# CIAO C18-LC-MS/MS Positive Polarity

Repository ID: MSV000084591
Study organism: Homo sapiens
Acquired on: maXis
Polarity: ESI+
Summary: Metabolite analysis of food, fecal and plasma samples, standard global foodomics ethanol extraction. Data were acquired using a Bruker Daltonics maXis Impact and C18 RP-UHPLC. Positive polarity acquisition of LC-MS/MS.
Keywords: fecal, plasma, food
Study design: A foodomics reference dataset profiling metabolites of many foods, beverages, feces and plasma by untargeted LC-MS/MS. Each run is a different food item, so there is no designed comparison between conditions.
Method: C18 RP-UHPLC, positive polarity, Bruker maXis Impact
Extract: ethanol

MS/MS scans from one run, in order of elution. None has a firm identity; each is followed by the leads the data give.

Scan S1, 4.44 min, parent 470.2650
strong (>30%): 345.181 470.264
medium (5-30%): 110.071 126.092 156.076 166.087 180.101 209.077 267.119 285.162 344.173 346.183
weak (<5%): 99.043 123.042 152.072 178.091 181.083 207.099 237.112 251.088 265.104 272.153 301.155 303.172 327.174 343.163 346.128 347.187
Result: Fragments with one fitting formula: 126.092 C7H12NO+, 110.071 C5H8N3+.

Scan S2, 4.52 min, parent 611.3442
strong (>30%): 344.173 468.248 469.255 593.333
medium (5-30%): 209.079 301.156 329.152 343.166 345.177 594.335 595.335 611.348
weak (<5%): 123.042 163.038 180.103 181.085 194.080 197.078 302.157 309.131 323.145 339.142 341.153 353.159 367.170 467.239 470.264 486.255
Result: Likely formula C33H46N4O7 ([M+H]+, ion C33H47N4O7+).

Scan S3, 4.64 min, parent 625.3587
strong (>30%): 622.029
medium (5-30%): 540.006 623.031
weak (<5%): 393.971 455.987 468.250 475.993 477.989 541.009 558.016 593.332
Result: The ion is C34H49N4O7+. This scan alone may not settle the call. Some main peaks are unassigned, so the spectrum may be mixed.

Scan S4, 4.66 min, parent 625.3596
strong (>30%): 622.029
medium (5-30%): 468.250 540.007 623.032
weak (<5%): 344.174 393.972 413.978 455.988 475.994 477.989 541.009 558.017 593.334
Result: The ion is C34H49N4O7+. This scan alone may not settle the call. Some main peaks are unassigned, so the spectrum may be mixed.

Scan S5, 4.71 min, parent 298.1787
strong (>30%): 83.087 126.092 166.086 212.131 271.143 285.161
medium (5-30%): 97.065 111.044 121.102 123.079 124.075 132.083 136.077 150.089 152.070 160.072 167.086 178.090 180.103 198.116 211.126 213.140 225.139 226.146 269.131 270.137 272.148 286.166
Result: Fragments with one fitting formula: 126.092 C7H12NO+, 97.065 C6H9O+.

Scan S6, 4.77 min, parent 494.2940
strong (>30%): 396.327 [C27H42NO+] 414.339 [C27H44NO2+] 415.340
medium (5-30%): 123.042 169.086 [C9H13O3+] 211.095 237.110 251.127 265.106 [C18H17S+] 267.122 [C18H19S+] 397.332 398.339 416.351 474.355 494.295 [C27H44NO5S+ (precursor)]
weak (<5%): 125.059 153.054 157.017 179.104 181.087 184.072 255.213 277.108 291.125 [C16H19O5+] 293.139 [C16H21O5+] 297.127 417.352 492.367
Result: Likely formula C27H43NO5S ([M+H]+, ion C27H44NO5S+).

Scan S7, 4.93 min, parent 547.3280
strong (>30%): 272.152 [C16H20N2O2+•] 297.160 [C18H21N2O2+] 298.168 [C18H22N2O2+•] 422.244 [C25H32N3O3+] 547.327 [C32H43N4O4+ (precursor)]
medium (5-30%): 123.042 123.082 126.092 [C7H12NO+] 181.084 271.145 [C16H19N2O2+] 273.156 299.171 420.227 421.233 423.248 545.309
weak (<5%): 180.103 197.080 209.079 237.109 239.155 243.151 253.142 255.125 285.155 300.177 404.203 424.250
Result: Best ion formula, uncertain: C32H43N4O4+. This scan alone may not settle the call.

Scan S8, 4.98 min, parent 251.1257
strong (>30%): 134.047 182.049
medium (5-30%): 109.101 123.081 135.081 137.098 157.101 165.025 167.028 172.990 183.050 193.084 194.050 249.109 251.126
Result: Best ion formula, uncertain: C12H20NaO4+. This scan alone may not settle the call. Some main peaks are unassigned, so the spectrum may be mixed.

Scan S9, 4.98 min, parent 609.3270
strong (>30%): 180.103 [C10H14NO2+] 303.171 [C17H23N2O3+]
medium (5-30%): 123.042 124.075 [C7H10NO+] 137.056 181.104 197.080 237.111 255.122 301.160 [C22H21O+] 304.174 307.151 [C12H23N2O7+] 323.150 [C17H23O6+] 358.190 359.197 [C20H27N2O4+] 484.278 485.280 [C31H37N2O3+]
weak (<5%): 164.074 169.089 181.082 [C5H13N2O5+] 195.101 209.081 211.094 [C6H15N2O6+] 311.148 317.148 319.161 369.183 [C21H25N2O4+] 607.294
Result: Likely formula C33H44N4O7 ([M+H]+, ion C33H45N4O7+). Likely class: Tetrapyrroles and derivatives. This scan alone may not settle the call.
Structure candidates for C33H44N4O7 [M+H]+, most likely first: CCC1=C(C)C(Cc2[nH]c(Cc3[nH]c(CC4NC(=O)C(C)=C4CCO)c(C)c3CCC(=O)O)c(CCC(=O)O)c2C)NC1=O, p=25%; CC=C1C(=O)NC(Cc2[nH]c(Cc3[nH]c(=CC4NC(=O)C(C)C4CC)c(=CO)c3CCC(=O)O)c(CCC(=O)O)c2C)C1C, p=3%; CCC1C(=O)NC(Cc2[nH]c(Cc3[nH]c(C=C4NC(=O)C(C)C4CC)c(C)c3CCC(=O)O)c(CCC(=O)O)c2C)C1=CO, p=3%; none of these, p=69%

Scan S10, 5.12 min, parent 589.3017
strong (>30%): 464.218 465.224 466.234 [C26H32N3O5+]
medium (5-30%): 299.140 [C17H19N2O3+] 348.207 [C22H26N3O+] 406.211 421.237 467.237 589.301 [C33H41N4O6+ (precursor)]
weak (<5%): 297.125 300.143 301.154 333.183 346.192 [C22H24N3O+] 349.211 392.197 [C23H26N3O3+] 405.205 422.240 447.215 468.244
Result: Likely formula C33H40N4O6 ([M+H]+, ion C33H41N4O6+). Likely class: Tetrapyrroles and derivatives.
Structure candidates for C33H40N4O6 [M+H]+, most likely first: CC=C1C(=CC2=NC(=Cc3[nH]c(CC4NC(=O)C(CC)=C4C)c(C)c3CCC(=O)O)C(CCC(=O)O)=C2C)NC(=O)C1C (in silico), p=13%; none of these, p=87%

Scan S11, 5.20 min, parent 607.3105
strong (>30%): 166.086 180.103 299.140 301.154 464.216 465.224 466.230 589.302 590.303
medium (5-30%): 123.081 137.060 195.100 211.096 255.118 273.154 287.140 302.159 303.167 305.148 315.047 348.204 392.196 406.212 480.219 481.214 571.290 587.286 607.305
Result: Likely formula C33H42N4O7 ([M+H]+, ion C33H43N4O7+).

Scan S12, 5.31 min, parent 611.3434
strong (>30%): 150.091 [C9H12NO+] 168.103 [C9H14NO2+] 275.177 [C16H23N2O2+] 293.186 [C16H25N2O3+] 414.300
medium (5-30%): 123.042 169.105 180.102 [C10H14NO2+] 181.104 201.164 [C15H21+] 209.079 233.166 [C14H21N2O+] 255.121 267.119 276.179 294.193 [C13H28NO6+] 295.150 301.155 [C17H21N2O3+] 302.158 323.149 339.267 [C22H33N3+•] 415.302
weak (<5%): 123.080 197.077 211.094 319.166 [C17H23N2O4+] 341.155 611.338
Result: Likely formula C33H46N4O7 ([M+H]+, ion C33H47N4O7+). Likely class: Tetrapyrroles and derivatives. This scan alone may not settle the call.

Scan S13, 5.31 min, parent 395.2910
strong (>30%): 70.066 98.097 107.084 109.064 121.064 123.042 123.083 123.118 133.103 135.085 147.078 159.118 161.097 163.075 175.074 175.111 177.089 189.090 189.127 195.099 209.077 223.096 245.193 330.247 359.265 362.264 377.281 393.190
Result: Best ion formula, uncertain: C22H39N2O4+. This scan alone may not settle the call.

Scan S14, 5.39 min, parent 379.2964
strong (>30%): 147.080 [C10H11O+] 163.076 [C10H11O2+] 175.076 [C11H11O2+] 175.111 [C12H15O+] 245.191 [C17H25O+] 255.176 273.186 344.261 [C22H34NO2+] 361.284
medium (5-30%): 81.071 [C6H9+] 109.102 [C8H13+] 123.117 [C9H15+] 129.071 [C10H9+] 135.080 [C9H11O+] 143.086 [C11H11+] 151.076 [C9H11O2+] 161.096 [C11H13O+] 171.116 185.095 189.092 [C12H13O2+] 189.128 [C13H17O+] 203.108 [C13H15O2+] 206.121 227.180 274.187 290.212 [C18H28NO2+] 345.262 362.287
Result: Best ion formula, uncertain: C22H39N2O3+.

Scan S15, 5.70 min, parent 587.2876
strong (>30%): 299.139 [C17H19N2O3+] 587.287
medium (5-30%): 123.043 137.058 181.085 193.087 [C11H13O3+] 195.103 197.078 209.079 255.121 300.142 301.153 355.263 431.276
weak (<5%): 109.100 123.081 125.023 223.093 [C7H15N2O6+] 281.144 297.124 311.144 313.161 325.165 [C17H25O6+] 329.157 341.159 447.243 558.016 585.285
Result: Best ion formula, uncertain: C33H39N4O6+. Likely class: Tetrapyrroles and derivatives.
Structure candidates for C33H38N4O6 [M+H]+, most likely first: CC=C1C(=Cc2[nH]c(C=c3[nH]c(=CC4=NC(=O)C(CC)=C4C)c(C)c3CCC(=O)O)c(CCC(=O)O)c2C)N=C(O)C1C, p=15%; C=Cc1c(CC2=NC(=O)C(CCC(=O)O)=C2C)[nH]c(Cc2[nH]c(CC3=NC(=O)C(CCC(=O)O)=C3C)c(C)c2CC)c1C, p=6%; C=CC1=C(C)C(=Cc2[nH]c(Cc3[nH]c(C=C4NC(=O)C(C)C4=CC)c(C)c3CCC(=O)O)c(CCC(=O)O)c2C)NC1=O, p=3%; none of these, p=76%

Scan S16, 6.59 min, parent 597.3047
strong (>30%): 337.274 [C21H37O3+]
medium (5-30%): 95.086 [C7H11+] 109.102 [C8H13+] 123.042 155.010 [C3H8O5P+] 173.021 [C3H10O6P+] 263.237 338.277
weak (<5%): 81.071 [C6H9+] 93.071 98.986 107.086 121.100 133.101 137.058 137.132 161.132 163.148 181.084 193.086 195.102 209.081 237.112 245.227 261.038 [C6H14O9P+] 317.062 335.075 339.280
Result: A weak lead: LPI 18:2, C27H49O12P, [M+H]+.

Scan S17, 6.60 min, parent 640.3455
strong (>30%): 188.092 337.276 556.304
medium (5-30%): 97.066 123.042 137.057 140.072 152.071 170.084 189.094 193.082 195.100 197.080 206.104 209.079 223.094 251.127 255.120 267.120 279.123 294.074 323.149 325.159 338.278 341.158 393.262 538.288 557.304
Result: Fragments with one fitting formula: 152.071 C8H10NO2+.

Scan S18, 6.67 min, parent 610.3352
strong (>30%): 158.082 [C7H12NO3+] 337.275 [C21H37O3+]
medium (5-30%): 122.061 [C7H8NO+] 123.041 123.081 137.058 140.071 [C7H10NO2+] 176.092 [C7H14NO4+] 181.084 209.077 220.037 [C7H11NO5P+] 276.064 [C10H15NO6P+] 294.073 338.277 538.294 [C28H45NO7P+] 556.303 557.306
weak (<5%): 121.101 177.094 179.066 195.098 197.080 251.128 293.136 295.117 309.130 323.145 [C24H19O+] 539.303
Result: Best ion formula, uncertain: C28H53NO11P+.

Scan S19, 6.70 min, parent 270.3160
strong (>30%): 186.222 [C12H28N+] 270.316 [C18H40N+ (precursor)]
medium (5-30%): 187.224
weak (<5%): 95.086 97.064 102.128 [C6H16N+] 105.070 107.085 111.045 121.102 123.080 135.080 137.097 145.104 147.117 149.096 159.123 163.113 184.207 [C12H26N+]
Result: The ion is C18H40N+. This scan alone may not settle the call.
